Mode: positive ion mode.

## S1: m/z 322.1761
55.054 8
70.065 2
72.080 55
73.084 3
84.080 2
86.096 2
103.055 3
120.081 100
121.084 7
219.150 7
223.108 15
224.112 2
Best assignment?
Likely Val-Phe-Gly, CC(C)C(N)C(=O)NC(Cc1ccccc1)C(=O)NCC(=O)O or a close isomer (C16H23N3O4, [M+H]+). Likely class: Polypeptides. Retention 392 s.
Annotated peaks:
m/z 223.108 C11H15N2O3+ loss of C5H9NO
m/z 219.150 C13H19N2O+
m/z 120.081 C8H10N+
m/z 72.080 C4H10N+
m/z 55.054 C4H7+
Candidates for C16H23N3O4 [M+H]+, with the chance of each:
0.73 Val-Phe-Gly, CC(C)C(N)C(=O)NC(Cc1ccccc1)C(=O)NCC(=O)O
0.27 not listed

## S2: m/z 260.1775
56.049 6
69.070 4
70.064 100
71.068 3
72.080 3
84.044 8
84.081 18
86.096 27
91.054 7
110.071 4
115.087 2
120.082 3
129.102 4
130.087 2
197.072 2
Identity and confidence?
Small ions: 86.096 C5H12N+, 84.081 C5H10N+, 84.044 C4H6NO+, 70.064 C4H8N+. Possible markers: 86.096 (leucine or isoleucine immonium), 84.081 (lysine or pipecolate immonium), 70.064 (proline immonium). Formula: undetermined. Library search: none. Retention 394 s.

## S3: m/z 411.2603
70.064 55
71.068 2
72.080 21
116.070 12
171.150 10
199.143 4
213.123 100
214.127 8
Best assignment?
Likely CC(C)C(N)C(=O)NC(C(=O)N1CCCC1C(=O)N1CCCC1C(=O)O)C(C)C or a close isomer (C20H34N4O5, [M+H]+). Likely class: Polypeptides. Retention 397 s.
Annotated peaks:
m/z 213.123 C10H17N2O3+
m/z 171.150 C9H19N2O+
m/z 116.070 C5H10NO2+
m/z 72.080 C4H10N+
m/z 70.064 C4H8N+
Candidates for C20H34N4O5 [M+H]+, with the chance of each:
0.76 CC(C)C(N)C(=O)NC(C(=O)N1CCCC1C(=O)N1CCCC1C(=O)O)C(C)C
0.24 not listed

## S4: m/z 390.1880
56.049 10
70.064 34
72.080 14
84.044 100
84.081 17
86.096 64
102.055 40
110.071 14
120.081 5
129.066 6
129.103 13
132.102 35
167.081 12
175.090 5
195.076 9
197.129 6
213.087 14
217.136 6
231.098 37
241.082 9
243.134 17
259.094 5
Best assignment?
Tentatively Glu-Glu-Leu, CC(C)CC(NC(=O)C(CCC(=O)O)NC(=O)C(N)CCC(=O)O)C(=O)O or a related isomer (C16H27N3O8, [M+H]+). Likely class: Polypeptides. Retention 382 s.
Annotated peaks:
m/z 243.134 C11H19N2O4+
m/z 241.082 C10H13N2O5+
m/z 231.098 C9H15N2O5+
m/z 213.087 C9H13N2O4+
m/z 197.129 C10H17N2O2+
m/z 195.076 C9H11N2O3+
m/z 167.081 C8H11N2O2+
m/z 132.102 C6H14NO2+
m/z 129.103 C6H13N2O+
m/z 129.066 C5H9N2O2+
m/z 120.081 C8H10N+
m/z 110.071 C5H8N3+
m/z 102.055 C4H8NO2+
m/z 86.096 C5H12N+
m/z 84.081 C5H10N+
m/z 84.044 C4H6NO+
m/z 72.080 C4H10N+
m/z 70.064 C4H8N+
m/z 56.049 C3H6N+
Candidates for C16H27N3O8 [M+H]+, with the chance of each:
0.30 Glu-Glu-Leu, CC(C)CC(NC(=O)C(CCC(=O)O)NC(=O)C(N)CCC(=O)O)C(=O)O
0.05 Glu-Glu-Ile, CCC(C)C(NC(=O)C(CCC(=O)O)NC(=O)C(N)CCC(=O)O)C(=O)O
0.65 not listed

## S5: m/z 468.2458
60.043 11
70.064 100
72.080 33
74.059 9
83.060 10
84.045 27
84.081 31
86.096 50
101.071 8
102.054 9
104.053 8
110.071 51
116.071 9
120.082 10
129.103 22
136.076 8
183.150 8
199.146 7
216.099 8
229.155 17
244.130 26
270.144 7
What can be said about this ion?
Tentative composition C21H34N5O7+. Another ion of the same compound would help confirm this. Retention 385 s.
Annotated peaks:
m/z 244.130 C10H18N3O4+
m/z 229.155 C11H21N2O3+
m/z 216.099 C8H14N3O4+
m/z 136.076 C8H10NO+
m/z 116.071 C5H10NO2+
m/z 110.071 C5H8N3+
m/z 101.071 C4H9N2O+
m/z 86.096 C5H12N+
m/z 84.081 C5H10N+
m/z 84.045 C4H6NO+
m/z 83.060 C4H7N2+
m/z 74.059 C3H8NO+
m/z 72.080 C4H10N+
m/z 70.064 C4H8N+

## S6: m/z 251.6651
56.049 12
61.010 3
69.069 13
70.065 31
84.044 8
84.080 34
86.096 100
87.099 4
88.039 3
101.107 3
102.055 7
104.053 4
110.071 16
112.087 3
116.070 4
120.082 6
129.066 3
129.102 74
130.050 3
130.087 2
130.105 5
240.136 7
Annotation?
Formula: undetermined. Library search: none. Retention 394 s.

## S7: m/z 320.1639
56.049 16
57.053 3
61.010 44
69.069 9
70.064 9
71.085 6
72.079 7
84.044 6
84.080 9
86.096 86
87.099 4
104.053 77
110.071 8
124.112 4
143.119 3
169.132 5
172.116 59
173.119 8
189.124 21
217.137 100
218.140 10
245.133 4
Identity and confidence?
Tentatively Met-Leu-Gly, CSCCC(N)C(=O)NC(CC(C)C)C(=O)NCC(=O)O or a related isomer (C13H25N3O4S, [M+H]+). Likely class: Carboxylic acids and derivatives. Retention 376 s.
Annotated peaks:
m/z 217.137 C10H21N2OS+
m/z 189.124 C8H17N2O3+
m/z 172.116 C9H18NS+
m/z 124.112 C8H14N+
m/z 110.071 C5H8N3+
m/z 104.053 C4H10NS+
m/z 86.096 C5H12N+
m/z 84.080 C5H10N+
m/z 84.044 C4H6NO+
m/z 71.085 C5H11+
m/z 70.064 C4H8N+
m/z 69.069 C5H9+
m/z 61.010 C2H5S+
m/z 56.049 C3H6N+
Candidates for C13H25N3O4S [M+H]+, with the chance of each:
0.18 Met-Leu-Gly, CSCCC(N)C(=O)NC(CC(C)C)C(=O)NCC(=O)O
0.11 Met-Ile-Gly, CCC(C)C(NC(=O)C(N)CCSC)C(=O)NCC(=O)O
0.71 not listed

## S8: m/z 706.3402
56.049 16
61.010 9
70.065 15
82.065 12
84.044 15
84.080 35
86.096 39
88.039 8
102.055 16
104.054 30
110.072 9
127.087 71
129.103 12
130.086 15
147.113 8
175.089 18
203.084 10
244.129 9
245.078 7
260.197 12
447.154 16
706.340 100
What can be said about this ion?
Small ions: 147.113 C6H15N2O2+, 129.103 C6H13N2O+, 127.087 C6H11N2O+, 102.055 C4H8NO2+, 88.039 C3H6NO2+, 86.096 C5H12N+, 84.080 C5H10N+, 84.044 C4H6NO+, 82.065 C5H8N+, 70.065 C4H8N+. Possible markers: 86.096 (leucine or isoleucine immonium), 84.080 (lysine or pipecolate immonium), 84.044 (glutamate or glutamine fragment). Formula: undetermined. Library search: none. Retention 381 s.

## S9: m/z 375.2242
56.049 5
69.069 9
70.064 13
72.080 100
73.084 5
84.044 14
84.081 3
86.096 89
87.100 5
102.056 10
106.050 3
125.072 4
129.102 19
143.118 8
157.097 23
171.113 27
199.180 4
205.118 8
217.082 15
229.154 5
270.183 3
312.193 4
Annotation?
Likely formula C16H30N4O6 ([M+H]+, ion C16H31N4O6+). Retention 381 s.
Annotated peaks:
m/z 312.193 C15H26N3O4+ loss of CH5NO2
m/z 229.154 C11H21N2O3+
m/z 217.082 C8H13N2O5+
m/z 205.118 C8H17N2O4+
m/z 171.113 C8H15N2O2+
m/z 157.097 C7H13N2O2+
m/z 143.118 C7H15N2O+
m/z 129.102 C6H13N2O+
m/z 102.056 C4H8NO2+
m/z 86.096 C5H12N+
m/z 84.044 C4H6NO+
m/z 72.080 C4H10N+
m/z 70.064 C4H8N+
m/z 69.069 C5H9+
m/z 56.049 C3H6N+

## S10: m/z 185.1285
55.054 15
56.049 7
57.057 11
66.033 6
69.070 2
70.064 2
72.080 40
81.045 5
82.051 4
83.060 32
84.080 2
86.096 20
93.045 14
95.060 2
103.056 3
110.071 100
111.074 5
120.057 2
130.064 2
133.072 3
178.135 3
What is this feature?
Tentative composition C9H17N2O2+. Retention 381 s.
Annotated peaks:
m/z 93.045 C5H5N2+ loss of C4H12O2
m/z 86.096 C5H12N+ loss of C4H5NO2
m/z 83.060 C4H7N2+
m/z 81.045 C4H5N2+
m/z 72.080 C4H10N+
m/z 66.033 C4H4N+
m/z 56.049 C3H6N+
m/z 55.054 C4H7+

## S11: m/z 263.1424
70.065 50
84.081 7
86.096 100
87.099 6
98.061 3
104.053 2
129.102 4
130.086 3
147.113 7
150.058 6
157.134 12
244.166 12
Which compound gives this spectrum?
Likely formula C11H22N2O3S ([M+H]+, ion C11H23N2O3S+). Likely class: Carboxylic acids and derivatives. Retention 385 s.
Annotated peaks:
m/z 157.134 C8H17N2O+
m/z 150.058 C5H12NO2S+
m/z 147.113 C6H15N2O2+
m/z 129.102 C6H13N2O+
m/z 86.096 C5H12N+
m/z 84.081 C5H10N+
m/z 70.065 C4H8N+
Candidates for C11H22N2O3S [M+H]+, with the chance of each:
0.17 Leu-met, CSCCC(NC(=O)C(N)CC(C)C)C(=O)O
0.07 H-Ile-Met-OH, CCC(C)C(N)C(=O)NC(CCSC)C(=O)O
0.76 not listed

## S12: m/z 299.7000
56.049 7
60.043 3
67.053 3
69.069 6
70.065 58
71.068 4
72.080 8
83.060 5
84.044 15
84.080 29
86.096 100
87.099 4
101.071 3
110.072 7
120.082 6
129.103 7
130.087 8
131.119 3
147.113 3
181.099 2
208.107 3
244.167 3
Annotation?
Small ions: 86.096 C5H12N+, 84.080 C5H10N+, 84.044 C4H6NO+, 83.060 C4H7N2+, 70.065 C4H8N+, 69.069 C5H9+. Possible markers: 86.096 (leucine or isoleucine immonium), 84.080 (lysine or pipecolate immonium), 84.044 (glutamate or glutamine fragment). Formula: undetermined. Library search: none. Retention 373 s.

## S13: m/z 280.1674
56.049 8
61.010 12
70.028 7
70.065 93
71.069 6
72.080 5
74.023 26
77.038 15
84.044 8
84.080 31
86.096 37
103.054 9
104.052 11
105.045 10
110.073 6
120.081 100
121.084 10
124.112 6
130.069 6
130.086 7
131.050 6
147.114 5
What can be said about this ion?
Small ions: 124.112 C8H14N+, 120.081 C8H10N+, 105.045 C6H5N2+, 103.054 C8H7+, 86.096 C5H12N+, 84.080 C5H10N+, 84.044 C4H6NO+, 74.023 C2H4NO2+, 70.065 C4H8N+, 70.028 C3H4NO+. Possible markers: 120.081 (phenylalanine immonium), 86.096 (leucine or isoleucine immonium), 84.080 (lysine or pipecolate immonium). Formula: undetermined. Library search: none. Retention 378 s.

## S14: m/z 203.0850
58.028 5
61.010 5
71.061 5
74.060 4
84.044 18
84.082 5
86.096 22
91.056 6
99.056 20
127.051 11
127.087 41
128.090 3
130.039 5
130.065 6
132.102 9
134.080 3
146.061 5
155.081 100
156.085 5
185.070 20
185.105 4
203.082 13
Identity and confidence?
Likely formula C8H14N2O2S ([M+H]+, ion C8H15N2O2S+). Retention 381 s.
Annotated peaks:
m/z 155.081 C7H11N2O2+ loss of CH4S
m/z 132.102 C6H14NO2+ loss of C2HNS
m/z 127.087 C6H11N2O+ loss of C2H4OS
m/z 127.051 C5H7N2O2+ loss of C3H8S
m/z 99.056 C4H7N2O+
m/z 86.096 C5H12N+
m/z 84.044 C4H6NO+
m/z 74.060 C3H8NO+
m/z 71.061 C3H7N2+
m/z 61.010 C2H5S+
Candidates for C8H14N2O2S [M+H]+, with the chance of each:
0.18 3-methyl-6-(2-methylsulfanylethyl)piperazine-2,5-dione, CSCCC1NC(=O)C(C)NC1=O (in silico)
0.82 not listed

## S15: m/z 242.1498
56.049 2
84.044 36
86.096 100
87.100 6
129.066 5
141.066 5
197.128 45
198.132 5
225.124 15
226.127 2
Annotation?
Tentatively CC(C)CC1NC(=O)C(CCC(N)=O)NC1=O or a related isomer (C11H19N3O3, [M+H]+). Likely class: Carboxylic acids and derivatives. Retention 391 s.
Annotated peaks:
m/z 225.124 C11H17N2O3+ loss of NH3
m/z 197.128 C10H17N2O2+ loss of CH3NO
m/z 141.066 C6H9N2O2+
m/z 129.066 C5H9N2O2+
m/z 86.096 C5H12N+
m/z 84.044 C4H6NO+
Candidates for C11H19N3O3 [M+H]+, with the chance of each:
0.63 CC(C)CC1NC(=O)C(CCC(N)=O)NC1=O
0.37 not listed

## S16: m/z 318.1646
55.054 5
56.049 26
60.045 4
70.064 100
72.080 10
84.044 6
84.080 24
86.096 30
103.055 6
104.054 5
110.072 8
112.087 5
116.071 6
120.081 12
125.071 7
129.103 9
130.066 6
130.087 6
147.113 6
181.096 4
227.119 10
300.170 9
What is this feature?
Small ions: 147.113 C6H15N2O2+, 129.103 C6H13N2O+, 125.071 C6H9N2O+, 120.081 C8H10N+, 116.071 C5H10NO2+, 110.072 C5H8N3+, 103.055 C8H7+, 86.096 C5H12N+, 84.044 C4H6NO+, 70.064 C4H8N+, 56.049 C3H6N+. Possible markers: 86.096 (leucine or isoleucine immonium), 70.064 (proline immonium). Formula: undetermined. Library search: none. Retention 397 s.

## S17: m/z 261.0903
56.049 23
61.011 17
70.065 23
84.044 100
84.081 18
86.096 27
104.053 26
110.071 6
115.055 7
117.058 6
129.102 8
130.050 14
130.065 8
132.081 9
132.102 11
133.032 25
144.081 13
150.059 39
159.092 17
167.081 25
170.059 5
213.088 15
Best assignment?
Tentatively PyroGlu-Met, CSCCC(NC(=O)C1CCC(=O)N1)C(=O)O or a related isomer (C10H16N2O4S, [M+H]+). Likely class: Carboxylic acids and derivatives. Retention 377 s.
Annotated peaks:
m/z 213.088 C9H13N2O4+ loss of CH4S
m/z 167.081 C8H11N2O2+ loss of C2H6O2S
m/z 159.092 C10H11N2+
m/z 150.059 C5H12NO2S+
m/z 133.032 C5H9O2S+
m/z 132.102 C6H14NO2+
m/z 132.081 C9H10N+
m/z 130.065 C9H8N+
m/z 130.050 C5H8NO3+
m/z 129.102 C6H13N2O+
m/z 115.055 C9H7+
m/z 104.053 C4H10NS+
m/z 86.096 C5H12N+
m/z 84.081 C5H10N+
m/z 84.044 C4H6NO+
m/z 70.065 C4H8N+
m/z 61.011 C2H5S+
m/z 56.049 C3H6N+
Candidates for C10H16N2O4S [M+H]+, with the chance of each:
0.32 PyroGlu-Met, CSCCC(NC(=O)C1CCC(=O)N1)C(=O)O
0.68 not listed

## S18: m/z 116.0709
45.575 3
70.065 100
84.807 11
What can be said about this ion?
Likely Proline, O=C(O)C1CCCN1 (C5H9NO2, [M+H]+). Likely class: Carboxylic acids and derivatives. A better scan would help confirm this. Retention 373 s.
Annotated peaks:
m/z 70.065 C4H8N+ pyrrolinium (proline/pyrrolidine immonium)
Candidates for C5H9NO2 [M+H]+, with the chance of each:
0.87 Proline, O=C(O)C1CCCN1
0.13 not listed

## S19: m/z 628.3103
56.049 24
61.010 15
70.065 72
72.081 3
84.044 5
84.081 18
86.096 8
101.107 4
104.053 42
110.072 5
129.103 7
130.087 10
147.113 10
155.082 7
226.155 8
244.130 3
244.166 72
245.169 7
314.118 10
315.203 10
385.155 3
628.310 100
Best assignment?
Likely formula C27H45N7O8S ([M+H]+, ion C27H46N7O8S+). Likely class: Polypeptides. Retention 390 s.
Annotated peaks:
m/z 628.310 C27H46N7O8S+ (precursor)
m/z 315.203 C14H27N4O4+
m/z 244.166 C11H22N3O3+
m/z 226.155 C11H20N3O2+
m/z 155.082 C7H11N2O2+
m/z 147.113 C6H15N2O2+
m/z 130.087 C6H12NO2+
m/z 129.103 C6H13N2O+
m/z 110.072 C5H8N3+
m/z 104.053 C4H10NS+
m/z 101.107 C5H13N2+
m/z 86.096 C5H12N+
m/z 84.081 C5H10N+
m/z 84.044 C4H6NO+
m/z 72.081 C4H10N+
m/z 70.065 C4H8N+
m/z 61.010 C2H5S+
m/z 56.049 C3H6N+
Candidates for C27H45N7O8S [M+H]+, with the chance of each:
0.14 CSCCC(NC(=O)C(C)NC(=O)C1CCC(=O)N1)C(=O)NC(C)C(=O)N1CCCC1C(=O)NC(CCCCN)C(=O)O (in silico)
0.86 not listed

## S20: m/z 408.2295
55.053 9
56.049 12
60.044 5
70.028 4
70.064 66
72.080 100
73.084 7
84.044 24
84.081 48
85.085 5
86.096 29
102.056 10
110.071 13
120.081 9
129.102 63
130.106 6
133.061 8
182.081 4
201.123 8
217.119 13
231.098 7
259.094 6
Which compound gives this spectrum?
Small ions: 129.102 C6H13N2O+, 120.081 C8H10N+, 110.071 C5H8N3+, 102.056 C4H8NO2+, 86.096 C5H12N+, 84.081 C5H10N+, 84.044 C4H6NO+, 72.080 C4H10N+, 60.044 C2H6NO+, 56.049 C3H6N+. Possible markers: 86.096 (leucine or isoleucine immonium), 84.081 (lysine or pipecolate immonium), 84.044 (glutamate or glutamine fragment). Formula: undetermined. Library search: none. Retention 393 s.

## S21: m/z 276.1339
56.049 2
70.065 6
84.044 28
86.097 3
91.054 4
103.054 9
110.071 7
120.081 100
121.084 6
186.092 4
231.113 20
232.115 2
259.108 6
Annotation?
Tentatively Cyclo(S-Phe-S-Gln), NC(=O)CCC1NC(=O)C(Cc2ccccc2)NC1=O or a related isomer (C14H17N3O3, [M+H]+). Likely class: Carboxylic acids and derivatives. Retention 396 s.
Annotated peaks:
m/z 259.108 C14H15N2O3+ loss of NH3
m/z 231.113 C13H15N2O2+ loss of CH3NO
m/z 186.092 C12H12NO+ loss of C2H6N2O2
m/z 120.081 C8H10N+
m/z 110.071 C5H8N3+
m/z 103.054 C8H7+
m/z 91.054 C7H7+
m/z 84.044 C4H6NO+
m/z 70.065 C4H8N+
Candidates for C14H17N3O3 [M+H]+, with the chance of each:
0.65 Cyclo(S-Phe-S-Gln), NC(=O)CCC1NC(=O)C(Cc2ccccc2)NC1=O
0.35 not listed

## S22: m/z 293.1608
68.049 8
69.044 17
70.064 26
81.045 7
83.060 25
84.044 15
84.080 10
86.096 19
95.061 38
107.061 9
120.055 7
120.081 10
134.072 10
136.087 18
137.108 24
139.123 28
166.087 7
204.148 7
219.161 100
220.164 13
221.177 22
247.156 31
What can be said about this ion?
Neutral losses: CH2O2 to 247.156, C2H2O3 to 219.161. Tentative formulas, best first: C14H21N4O3+ 0.82. If right, neutral C14H20N4O3, [M+H]+. Assuming C14H21N4O3+: peaks explained: 247.156 C13H19N4O+, 221.177 C12H21N4+, 219.161 C12H19N4+, 139.123 C8H15N2+, 137.108 C8H13N2+, 136.087 C7H10N3+, 134.072 C7H8N3+, 120.081 C8H10N+, 120.055 C6H6N3+, 107.061 C6H7N2+, 95.061 C5H7N2+, 86.096 C5H12N+, 84.080 C5H10N+, 84.044 C4H6NO+, 83.060 C4H7N2+, 81.045 C4H5N2+, 70.064 C4H8N+, 69.044 C3H5N2+, 68.049 C4H6N+. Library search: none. Retention 372 s.

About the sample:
Species: Pseudomonas aeruginosa
Mass spectrometer: timsTOF Pro
Study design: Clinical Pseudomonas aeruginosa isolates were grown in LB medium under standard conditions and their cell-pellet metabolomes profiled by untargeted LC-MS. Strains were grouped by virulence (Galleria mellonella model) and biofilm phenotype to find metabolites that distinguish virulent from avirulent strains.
Extract: methanol
Medium: LB medium
Material: bacterial cell pellet
Method: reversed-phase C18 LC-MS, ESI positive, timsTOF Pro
Strain: isolate ESP046
Time: grown to OD600 about 2
Study: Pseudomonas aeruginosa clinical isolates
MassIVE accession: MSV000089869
